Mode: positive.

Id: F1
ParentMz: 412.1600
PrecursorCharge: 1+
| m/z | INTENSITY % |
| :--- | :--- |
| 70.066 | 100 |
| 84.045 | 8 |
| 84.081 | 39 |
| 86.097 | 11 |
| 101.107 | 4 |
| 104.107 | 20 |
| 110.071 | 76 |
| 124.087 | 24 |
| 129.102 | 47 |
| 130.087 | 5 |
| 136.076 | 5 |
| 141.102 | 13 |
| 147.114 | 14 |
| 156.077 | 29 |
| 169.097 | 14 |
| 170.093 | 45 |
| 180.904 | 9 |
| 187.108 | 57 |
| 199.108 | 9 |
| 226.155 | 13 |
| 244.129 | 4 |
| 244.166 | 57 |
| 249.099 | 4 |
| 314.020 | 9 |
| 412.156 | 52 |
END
By mass alone: 170.093 C7H12N3O2+, 169.097 C8H13N2O2+, 156.077 C6H10N3O2+, 141.102 C7H13N2O+, 124.087 C6H10N3+, 110.071 C5H8N3+, 104.107 C5H14NO+, 86.097 C5H12N+, 84.081 C5H10N+, 84.045 C4H6NO+, 70.066 C4H8N+. Possible markers: 110.071 (histidine immonium), 104.107 (choline), 84.081 (lysine or pipecolate immonium). RT 0.3 min.

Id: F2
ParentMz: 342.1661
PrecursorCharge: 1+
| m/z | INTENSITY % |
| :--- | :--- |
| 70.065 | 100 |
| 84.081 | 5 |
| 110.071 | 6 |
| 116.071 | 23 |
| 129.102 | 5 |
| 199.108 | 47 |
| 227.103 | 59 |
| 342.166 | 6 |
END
[M+H]+ of C15H23N3O6; probably Pro-Glu-Pro, O=C(O)CCC(NC(=O)C1CCCN1)C(=O)N1CCCC1C(=O)O or a near isomer. Class: Polypeptides. Estimated probability 0.73. RT 0.4 min.
Possible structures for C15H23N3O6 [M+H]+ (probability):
  Pro-Glu-Pro, O=C(O)CCC(NC(=O)C1CCCN1)C(=O)N1CCCC1C(=O)O, p=0.73
  other, p=0.27
Peaks:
  342.166 C15H24N3O6+ (precursor)
  227.103 C10H15N2O4+
  199.108 C9H15N2O3+
  116.071 C5H10NO2+
  110.071 C5H8N3+
  84.081 C5H10N+
  70.065 C4H8N+

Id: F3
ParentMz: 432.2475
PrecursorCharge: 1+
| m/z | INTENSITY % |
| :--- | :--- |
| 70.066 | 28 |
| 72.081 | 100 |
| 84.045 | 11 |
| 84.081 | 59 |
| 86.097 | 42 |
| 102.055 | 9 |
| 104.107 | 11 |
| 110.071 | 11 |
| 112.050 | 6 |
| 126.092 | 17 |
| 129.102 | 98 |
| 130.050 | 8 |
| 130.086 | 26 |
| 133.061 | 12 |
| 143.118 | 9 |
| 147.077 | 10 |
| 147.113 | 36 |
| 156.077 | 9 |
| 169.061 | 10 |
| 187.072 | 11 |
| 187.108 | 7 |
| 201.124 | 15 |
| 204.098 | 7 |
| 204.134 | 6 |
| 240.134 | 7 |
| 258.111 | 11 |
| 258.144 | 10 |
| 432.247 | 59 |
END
Likely formula C18H33N5O7 ([M+H]+, ion C18H34N5O7+). A better scan would help confirm this. Estimated probability 0.92. RT 0.3 min.
Possible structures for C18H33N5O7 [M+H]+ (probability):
  CC(C)CC(NC(=O)C(N)CCC(N)=O)C(=O)NC(C)C(=O)NC(C(=O)O)C(C)O (in silico), p=0.13
  CCC(C)C(NC(=O)C(N)CCC(N)=O)C(=O)NC(C)C(=O)NC(C(=O)O)C(C)O (in silico), p=0.04
  other, p=0.83
Peaks:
  432.247 C18H34N5O7+ (precursor)
  258.144 C11H20N3O4+
  258.111 C12H18O6+•
  240.134 C11H18N3O3+
  204.134 C8H18N3O3+
  204.098 C7H14N3O4+
  201.124 C9H17N2O3+
  187.108 C8H15N2O3+
  187.072 C7H11N2O4+
  169.061 C7H9N2O3+
  156.077 C6H10N3O2+
  147.113 C6H15N2O2+
  147.077 C5H11N2O3+
  143.118 C7H15N2O+
  133.061 C4H9N2O3+
  130.086 C6H12NO2+
  130.050 C5H8NO3+
  126.092 C7H12NO+
  112.050 C4H6N3O+
  110.071 C5H8N3+
  104.107 C5H14NO+
  102.055 C4H8NO2+
  86.097 C5H12N+
  84.081 C5H10N+
  84.045 C4H6NO+
  72.081 C4H10N+
  70.066 C4H8N+

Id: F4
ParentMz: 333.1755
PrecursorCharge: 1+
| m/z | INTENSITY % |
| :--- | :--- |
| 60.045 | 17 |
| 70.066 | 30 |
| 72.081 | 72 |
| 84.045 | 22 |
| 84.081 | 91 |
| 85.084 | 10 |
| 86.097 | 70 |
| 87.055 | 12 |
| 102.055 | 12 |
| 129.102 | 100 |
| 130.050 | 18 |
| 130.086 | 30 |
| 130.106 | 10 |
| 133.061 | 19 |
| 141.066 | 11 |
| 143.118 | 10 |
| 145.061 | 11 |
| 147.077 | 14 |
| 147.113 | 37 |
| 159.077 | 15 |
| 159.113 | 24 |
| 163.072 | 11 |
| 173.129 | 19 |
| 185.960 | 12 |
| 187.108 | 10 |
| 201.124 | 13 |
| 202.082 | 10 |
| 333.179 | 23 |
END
Best ion formula, uncertain: C13H25N4O6+. Estimated probability 0.65. RT 0.3 min.
Peaks:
  333.179 C13H25N4O6+ (precursor)
  202.082 C7H12N3O4+
  201.124 C9H17N2O3+
  187.108 C8H15N2O3+
  173.129 C8H17N2O2+
  163.072 C5H11N2O4+
  159.113 C7H15N2O2+
  159.077 C6H11N2O3+
  147.113 C6H15N2O2+
  147.077 C5H11N2O3+
  145.061 C5H9N2O3+
  143.118 C7H15N2O+
  141.066 C6H9N2O2+
  133.061 C4H9N2O3+
  130.086 C6H12NO2+
  130.050 C5H8NO3+
  102.055 C4H8NO2+
  87.055 C3H7N2O+
  86.097 C5H12N+
  84.081 C5H10N+
  84.045 C4H6NO+
  72.081 C4H10N+
  70.066 C4H8N+
  60.045 C2H6NO+

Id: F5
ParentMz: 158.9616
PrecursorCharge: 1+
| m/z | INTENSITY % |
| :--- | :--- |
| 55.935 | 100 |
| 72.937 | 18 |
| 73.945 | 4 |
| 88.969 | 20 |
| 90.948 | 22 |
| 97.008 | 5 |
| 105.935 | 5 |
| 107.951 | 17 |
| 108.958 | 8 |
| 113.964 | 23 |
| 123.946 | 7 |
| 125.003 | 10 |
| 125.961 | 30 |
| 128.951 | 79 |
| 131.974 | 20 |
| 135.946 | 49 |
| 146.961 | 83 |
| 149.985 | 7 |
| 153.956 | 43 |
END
Likely inorganic or metal-containing ion. Estimated probability 0.80. RT 0.0 min.

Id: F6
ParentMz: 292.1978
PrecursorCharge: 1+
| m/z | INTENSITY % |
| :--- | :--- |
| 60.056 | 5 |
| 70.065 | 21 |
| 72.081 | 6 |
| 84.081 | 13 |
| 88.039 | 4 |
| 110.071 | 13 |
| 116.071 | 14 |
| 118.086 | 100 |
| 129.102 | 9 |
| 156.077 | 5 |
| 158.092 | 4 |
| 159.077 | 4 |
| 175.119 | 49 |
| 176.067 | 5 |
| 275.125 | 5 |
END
Best ion formula, uncertain: C11H26N5O4+. Another ion of the same compound would help confirm this. Estimated probability 0.71. RT 0.3 min.
Peaks:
  176.067 C5H10N3O4+
  175.119 C6H15N4O2+
  159.077 C6H11N2O3+
  158.092 C6H12N3O2+
  156.077 C6H10N3O2+
  118.086 C5H12NO2+
  116.071 C5H10NO2+
  110.071 C5H8N3+
  88.039 C3H6NO2+
  84.081 C5H10N+
  72.081 C4H10N+
  70.065 C4H8N+

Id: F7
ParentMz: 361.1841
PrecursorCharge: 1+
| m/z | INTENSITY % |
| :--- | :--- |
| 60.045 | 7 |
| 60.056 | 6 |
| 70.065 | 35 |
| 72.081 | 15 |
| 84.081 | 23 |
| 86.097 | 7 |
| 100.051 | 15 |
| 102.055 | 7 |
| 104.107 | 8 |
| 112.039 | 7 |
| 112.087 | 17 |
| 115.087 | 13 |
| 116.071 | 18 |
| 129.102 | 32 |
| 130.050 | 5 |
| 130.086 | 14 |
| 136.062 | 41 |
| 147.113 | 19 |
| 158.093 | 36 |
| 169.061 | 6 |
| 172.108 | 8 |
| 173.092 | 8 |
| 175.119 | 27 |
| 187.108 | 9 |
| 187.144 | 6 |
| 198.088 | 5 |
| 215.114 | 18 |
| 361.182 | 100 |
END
Best ion formula, uncertain: C13H25N6O6+. Estimated probability 0.69. RT 0.3 min.
Peaks:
  361.182 C13H25N6O6+ (precursor)
  215.114 C8H15N4O3+
  198.088 C8H12N3O3+
  187.144 C9H19N2O2+
  187.108 C8H15N2O3+
  175.119 C6H15N4O2+
  173.092 C7H13N2O3+
  172.108 C7H14N3O2+
  169.061 C7H9N2O3+
  158.093 C6H12N3O2+
  147.113 C6H15N2O2+
  136.062 C5H6N5+
  130.086 C6H12NO2+
  130.050 C5H8NO3+
  116.071 C5H10NO2+
  115.087 C5H11N2O+
  112.087 C5H10N3+
  112.039 C5H6NO2+
  104.107 C5H14NO+
  102.055 C4H8NO2+
  100.051 C3H6N3O+
  86.097 C5H12N+
  84.081 C5H10N+
  72.081 C4H10N+
  70.065 C4H8N+
  60.045 C2H6NO+

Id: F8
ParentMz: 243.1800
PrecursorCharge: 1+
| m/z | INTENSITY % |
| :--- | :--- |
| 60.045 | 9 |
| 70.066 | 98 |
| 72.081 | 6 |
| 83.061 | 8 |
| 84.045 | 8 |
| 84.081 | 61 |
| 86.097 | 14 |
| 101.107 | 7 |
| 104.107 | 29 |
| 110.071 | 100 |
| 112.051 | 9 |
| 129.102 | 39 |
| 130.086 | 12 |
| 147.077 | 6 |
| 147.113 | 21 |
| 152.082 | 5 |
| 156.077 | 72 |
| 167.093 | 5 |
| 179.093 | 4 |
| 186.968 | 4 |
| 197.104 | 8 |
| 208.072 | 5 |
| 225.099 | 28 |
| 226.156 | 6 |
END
By mass alone: 156.077 C6H10N3O2+, 147.113 C6H15N2O2+, 130.086 C6H12NO2+, 112.051 C4H6N3O+, 110.071 C5H8N3+, 104.107 C5H14NO+, 101.107 C5H13N2+, 86.097 C5H12N+, 84.081 C5H10N+, 84.045 C4H6NO+, 83.061 C4H7N2+, 72.081 C4H10N+, 70.066 C4H8N+, 60.045 C2H6NO+. Possible markers: 110.071 (histidine immonium), 104.107 (choline), 84.081 (lysine or pipecolate immonium). RT 0.3 min.

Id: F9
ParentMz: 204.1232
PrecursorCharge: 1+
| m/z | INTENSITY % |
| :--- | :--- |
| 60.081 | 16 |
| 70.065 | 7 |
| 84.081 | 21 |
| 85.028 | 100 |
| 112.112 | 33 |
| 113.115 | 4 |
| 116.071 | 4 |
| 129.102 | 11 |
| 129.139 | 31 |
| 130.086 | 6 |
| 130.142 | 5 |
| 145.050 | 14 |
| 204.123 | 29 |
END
Tentatively Acetylcarnitine, CC(=O)OC(CC(=O)O)C[N+](C)(C)C or a related isomer (C9H18NO4, [M]+). Estimated probability 0.68. RT 0.3 min.
Possible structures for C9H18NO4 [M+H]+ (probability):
  Acetylcarnitine, CC(=O)OC(CC(=O)O)C[N+](C)(C)C, p=0.30
  other, p=0.70
Peaks:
  204.123 C9H18NO4+ (precursor)
  145.050 C6H9O4+
  130.086 C6H12NO2+
  116.071 C5H10NO2+
  112.112 C7H14N+
  85.028 C4H5O2+
  84.081 C5H10N+
  70.065 C4H8N+
  60.081 C3H10N+

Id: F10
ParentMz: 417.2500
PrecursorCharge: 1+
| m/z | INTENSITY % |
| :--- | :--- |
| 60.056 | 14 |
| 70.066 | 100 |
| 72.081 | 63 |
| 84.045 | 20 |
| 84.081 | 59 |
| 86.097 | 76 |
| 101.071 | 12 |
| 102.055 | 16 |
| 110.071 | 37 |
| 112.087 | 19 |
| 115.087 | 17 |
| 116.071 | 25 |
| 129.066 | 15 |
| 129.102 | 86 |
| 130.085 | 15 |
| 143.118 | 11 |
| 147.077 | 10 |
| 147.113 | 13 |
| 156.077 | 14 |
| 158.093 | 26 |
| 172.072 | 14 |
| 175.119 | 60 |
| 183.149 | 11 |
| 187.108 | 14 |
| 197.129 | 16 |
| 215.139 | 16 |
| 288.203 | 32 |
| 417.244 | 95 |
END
Formula candidates: C22H33N4O4+, score 0.58. Top candidate: [M+H]+ of C22H32N4O4. Assuming C22H33N4O4+: peaks explained: 215.139 C10H19N2O3+, 197.129 C10H17N2O2+, 187.108 C8H15N2O3+, 183.149 C10H19N2O+, 175.119 C6H15N4O2+, 172.072 C6H10N3O3+, 158.093 C6H12N3O2+, 156.077 C6H10N3O2+, 147.113 C6H15N2O2+, 147.077 C5H11N2O3+, 143.118 C7H15N2O+, 129.066 C5H9N2O2+, 116.071 C5H10NO2+, 115.087 C5H11N2O+, 112.087 C5H10N3+, 110.071 C5H8N3+, 102.055 C4H8NO2+, 101.071 C4H9N2O+, 86.097 C5H12N+, 84.081 C5H10N+, 84.045 C4H6NO+, 72.081 C4H10N+, 70.066 C4H8N+. RT 0.3 min.

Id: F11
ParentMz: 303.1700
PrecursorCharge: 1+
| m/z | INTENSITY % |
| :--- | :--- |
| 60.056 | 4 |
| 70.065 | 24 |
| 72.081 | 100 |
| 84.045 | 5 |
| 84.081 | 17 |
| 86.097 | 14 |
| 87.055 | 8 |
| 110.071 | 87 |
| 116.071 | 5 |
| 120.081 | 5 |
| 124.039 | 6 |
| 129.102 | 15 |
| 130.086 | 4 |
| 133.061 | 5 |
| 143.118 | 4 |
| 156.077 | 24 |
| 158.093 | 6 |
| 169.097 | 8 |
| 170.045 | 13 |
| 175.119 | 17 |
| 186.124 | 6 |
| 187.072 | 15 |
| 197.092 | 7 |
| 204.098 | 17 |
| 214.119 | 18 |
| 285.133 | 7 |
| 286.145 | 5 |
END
By mass alone: 169.097 C8H13N2O2+, 124.039 C6H6NO2+, 120.081 C8H10N+, 116.071 C5H10NO2+, 110.071 C5H8N3+, 87.055 C3H7N2O+, 86.097 C5H12N+, 84.081 C5H10N+, 84.045 C4H6NO+, 72.081 C4H10N+, 70.065 C4H8N+. Possible markers: 110.071 (histidine immonium), 84.081 (lysine or pipecolate immonium), 70.065 (proline immonium). RT 0.3 min.

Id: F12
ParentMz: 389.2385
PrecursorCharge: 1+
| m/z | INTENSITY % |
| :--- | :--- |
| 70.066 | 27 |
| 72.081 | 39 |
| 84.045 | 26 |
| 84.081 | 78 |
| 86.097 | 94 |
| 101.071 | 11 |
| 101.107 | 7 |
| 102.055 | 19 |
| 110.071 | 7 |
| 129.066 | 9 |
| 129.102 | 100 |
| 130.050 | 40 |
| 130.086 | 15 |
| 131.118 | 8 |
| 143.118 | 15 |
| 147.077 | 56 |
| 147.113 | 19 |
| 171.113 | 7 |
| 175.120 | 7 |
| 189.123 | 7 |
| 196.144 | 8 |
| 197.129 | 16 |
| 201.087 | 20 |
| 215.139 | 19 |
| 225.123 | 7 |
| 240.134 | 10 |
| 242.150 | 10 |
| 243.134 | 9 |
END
Tentatively Lys-Glu-Ile, CCC(C)C(NC(=O)C(CCC(=O)O)NC(=O)C(N)CCCCN)C(=O)O or a related isomer (C17H32N4O6, [M+H]+). Class: Polypeptides. Estimated probability 0.52. RT 0.4 min.
Peaks:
  243.134 C11H19N2O4+
  242.150 C11H20N3O3+
  240.134 C11H18N3O3+
  225.123 C11H17N2O3+
  215.139 C10H19N2O3+
  201.087 C8H13N2O4+
  197.129 C10H17N2O2+
  196.144 C10H18N3O+
  189.123 C8H17N2O3+
  175.120 C6H15N4O2+
  171.113 C8H15N2O2+
  147.113 C6H15N2O2+
  147.077 C5H11N2O3+
  143.118 C7H15N2O+
  131.118 C6H15N2O+
  130.086 C6H12NO2+
  130.050 C5H8NO3+
  129.066 C5H9N2O2+
  110.071 C5H8N3+
  102.055 C4H8NO2+
  101.107 C5H13N2+
  101.071 C4H9N2O+
  86.097 C5H12N+
  84.081 C5H10N+
  84.045 C4H6NO+
  72.081 C4H10N+
  70.066 C4H8N+

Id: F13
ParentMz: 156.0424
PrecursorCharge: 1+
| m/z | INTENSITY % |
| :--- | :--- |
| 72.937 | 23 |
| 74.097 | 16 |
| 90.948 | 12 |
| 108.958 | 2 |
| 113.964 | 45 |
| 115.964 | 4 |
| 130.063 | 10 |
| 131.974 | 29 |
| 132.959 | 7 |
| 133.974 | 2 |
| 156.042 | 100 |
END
Likely inorganic or metal-containing ion. A better scan would help confirm this. Estimated probability 0.77. RT 0.0 min.

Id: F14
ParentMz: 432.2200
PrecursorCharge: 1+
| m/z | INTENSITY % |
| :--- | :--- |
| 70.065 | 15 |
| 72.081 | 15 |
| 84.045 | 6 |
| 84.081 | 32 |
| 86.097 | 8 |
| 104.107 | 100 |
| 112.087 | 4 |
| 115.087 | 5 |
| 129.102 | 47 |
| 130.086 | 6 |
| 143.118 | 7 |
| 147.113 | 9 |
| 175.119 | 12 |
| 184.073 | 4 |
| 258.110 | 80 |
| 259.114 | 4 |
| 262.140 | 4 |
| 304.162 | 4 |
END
By mass alone: 147.113 C6H15N2O2+, 143.118 C7H15N2O+, 104.107 C5H14NO+, 86.097 C5H12N+, 84.081 C5H10N+, 84.045 C4H6NO+, 72.081 C4H10N+, 70.065 C4H8N+. Possible markers: 104.107 (choline), 84.081 (lysine or pipecolate immonium), 70.065 (proline immonium). RT 0.3 min.

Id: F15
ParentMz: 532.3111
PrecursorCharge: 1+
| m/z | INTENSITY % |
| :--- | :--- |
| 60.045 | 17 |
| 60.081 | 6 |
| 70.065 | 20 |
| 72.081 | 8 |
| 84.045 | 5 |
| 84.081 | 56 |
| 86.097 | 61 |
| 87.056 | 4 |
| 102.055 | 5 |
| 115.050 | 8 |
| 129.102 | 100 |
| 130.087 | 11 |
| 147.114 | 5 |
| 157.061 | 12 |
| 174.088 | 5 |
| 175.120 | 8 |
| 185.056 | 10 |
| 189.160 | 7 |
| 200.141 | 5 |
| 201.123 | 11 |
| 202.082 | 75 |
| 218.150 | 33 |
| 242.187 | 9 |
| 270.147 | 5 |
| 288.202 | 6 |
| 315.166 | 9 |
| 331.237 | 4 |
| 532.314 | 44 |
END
Best ion formula, uncertain: C22H42N7O8+. Estimated probability 0.69. RT 0.3 min.
Peaks:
  532.314 C22H42N7O8+ (precursor)
  315.166 C13H23N4O5+
  288.202 C12H26N5O3+
  270.147 C13H16N7+
  242.187 C12H24N3O2+
  218.150 C9H20N3O3+
  202.082 C7H12N3O4+
  201.123 C9H17N2O3+
  189.160 C9H21N2O2+
  185.056 C7H9N2O4+
  175.120 C6H15N4O2+
  174.088 C6H12N3O3+
  157.061 C6H9N2O3+
  147.114 C6H15N2O2+
  130.087 C6H12NO2+
  115.050 C4H7N2O2+
  102.055 C4H8NO2+
  87.056 C3H7N2O+
  86.097 C5H12N+
  84.081 C5H10N+
  84.045 C4H6NO+
  72.081 C4H10N+
  70.065 C4H8N+
  60.081 C3H10N+
  60.045 C2H6NO+

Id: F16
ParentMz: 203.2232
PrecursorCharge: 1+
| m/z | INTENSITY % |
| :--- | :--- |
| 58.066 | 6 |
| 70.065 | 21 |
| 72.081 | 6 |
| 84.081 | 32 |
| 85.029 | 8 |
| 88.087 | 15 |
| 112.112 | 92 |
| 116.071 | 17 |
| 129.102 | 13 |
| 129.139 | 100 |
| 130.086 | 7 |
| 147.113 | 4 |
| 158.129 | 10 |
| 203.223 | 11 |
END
[M+H]+ of C10H26N4, probably Spermine, NCCCNCCCCNCCCN. Class: Organonitrogen compounds. Estimated probability 0.86. RT 0.2 min.
Possible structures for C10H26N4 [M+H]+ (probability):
  Spermine, NCCCNCCCCNCCCN, p=0.86
  other, p=0.14
Peaks:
  203.223 C10H27N4+ (precursor)
  129.139 C7H17N2+ (piece *CCCCNCCCN)
  88.087 C3H10N3+
  84.081 C5H10N+
  72.081 C4H10N+
  70.065 C4H8N+
  58.066 C3H8N+

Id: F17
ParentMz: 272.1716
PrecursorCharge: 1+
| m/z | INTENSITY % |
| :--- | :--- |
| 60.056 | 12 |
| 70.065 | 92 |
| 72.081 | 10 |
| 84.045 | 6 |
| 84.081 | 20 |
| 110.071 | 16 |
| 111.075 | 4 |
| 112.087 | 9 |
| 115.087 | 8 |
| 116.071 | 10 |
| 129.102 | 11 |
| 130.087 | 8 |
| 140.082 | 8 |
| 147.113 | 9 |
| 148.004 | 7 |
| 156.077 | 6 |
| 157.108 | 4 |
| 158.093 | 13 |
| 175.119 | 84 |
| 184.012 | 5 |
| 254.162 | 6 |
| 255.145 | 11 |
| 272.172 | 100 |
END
Tentatively Prolylarginine, N=C(N)NCCCC(NC(=O)C1CCCN1)C(=O)O or a related isomer (C11H21N5O3, [M+H]+). Class: Carboxylic acids and derivatives. Estimated probability 0.55. RT 0.3 min.
Possible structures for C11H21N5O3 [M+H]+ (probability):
  Prolylarginine, N=C(N)NCCCC(NC(=O)C1CCCN1)C(=O)O, p=0.31
  other, p=0.69
Peaks:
  272.172 C11H22N5O3+ (precursor)
  255.145 C11H19N4O3+
  254.162 C11H20N5O2+
  175.119 C6H15N4O2+
  158.093 C6H12N3O2+
  157.108 C6H13N4O+
  156.077 C6H10N3O2+
  147.113 C6H15N2O2+
  140.082 C6H10N3O+
  130.087 C6H12NO2+
  116.071 C5H10NO2+
  115.087 C5H11N2O+
  112.087 C5H10N3+
  110.071 C5H8N3+
  84.081 C5H10N+
  84.045 C4H6NO+
  72.081 C4H10N+
  70.065 C4H8N+

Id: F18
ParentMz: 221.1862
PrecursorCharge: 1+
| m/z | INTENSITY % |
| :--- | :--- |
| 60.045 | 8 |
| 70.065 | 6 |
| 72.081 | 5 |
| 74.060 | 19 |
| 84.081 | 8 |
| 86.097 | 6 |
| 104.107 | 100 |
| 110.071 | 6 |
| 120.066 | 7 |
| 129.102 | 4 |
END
By mass alone: 120.066 C4H10NO3+, 104.107 C5H14NO+, 86.097 C5H12N+, 74.060 C3H8NO+, 72.081 C4H10N+, 60.045 C2H6NO+. Possible markers: 104.107 (choline). Formula candidates: C10H25N2O3+, score 0.45. RT 0.3 min.

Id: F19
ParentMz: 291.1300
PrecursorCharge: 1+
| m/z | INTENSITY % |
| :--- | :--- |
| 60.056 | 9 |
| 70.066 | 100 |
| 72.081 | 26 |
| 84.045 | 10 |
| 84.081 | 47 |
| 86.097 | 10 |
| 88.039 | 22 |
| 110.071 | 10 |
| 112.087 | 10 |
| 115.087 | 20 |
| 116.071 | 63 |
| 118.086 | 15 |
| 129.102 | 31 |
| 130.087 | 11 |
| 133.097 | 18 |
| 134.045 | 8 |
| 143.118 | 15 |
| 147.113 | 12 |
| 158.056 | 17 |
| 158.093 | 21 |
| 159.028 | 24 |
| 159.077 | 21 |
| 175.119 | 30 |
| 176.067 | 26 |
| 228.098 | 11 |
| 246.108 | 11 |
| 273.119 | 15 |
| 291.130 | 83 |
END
[M+H]+ of C10H18N4O6; best candidate, uncertain: Argininosuccinic acid, N=C(NCCCC(N)C(=O)O)NC(CC(=O)O)C(=O)O. Class: Carboxylic acids and derivatives. Estimated probability 0.68. RT 0.3 min.
Possible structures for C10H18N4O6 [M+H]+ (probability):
  Argininosuccinic acid, N=C(NCCCC(N)C(=O)O)NC(CC(=O)O)C(=O)O, p=0.72
  other, p=0.28
Peaks:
  291.130 C10H19N4O6+ (precursor)
  273.119 C10H17N4O5+
  246.108 C9H16N3O5+
  228.098 C9H14N3O4+
  176.067 C5H10N3O4+
  175.119 C6H15N4O2+
  159.077 C6H11N2O3+
  158.093 C6H12N3O2+
  158.056 C5H8N3O3+
  147.113 C6H15N2O2+
  143.118 C7H15N2O+
  134.045 C4H8NO4+
  133.097 C5H13N2O2+
  130.087 C6H12NO2+
  118.086 C5H12NO2+
  116.071 C5H10NO2+
  115.087 C5H11N2O+
  112.087 C5H10N3+
  110.071 C5H8N3+
  88.039 C3H6NO2+
  86.097 C5H12N+
  84.081 C5H10N+
  84.045 C4H6NO+
  72.081 C4H10N+
  70.066 C4H8N+

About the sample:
Source: Mus musculus
Acquired on: Q Exactive
Study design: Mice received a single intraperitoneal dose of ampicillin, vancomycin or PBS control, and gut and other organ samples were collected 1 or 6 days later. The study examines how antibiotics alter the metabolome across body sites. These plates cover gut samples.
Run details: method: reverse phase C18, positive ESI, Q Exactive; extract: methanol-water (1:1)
Title: ABX 3D Mouse Plates 1-16
Repository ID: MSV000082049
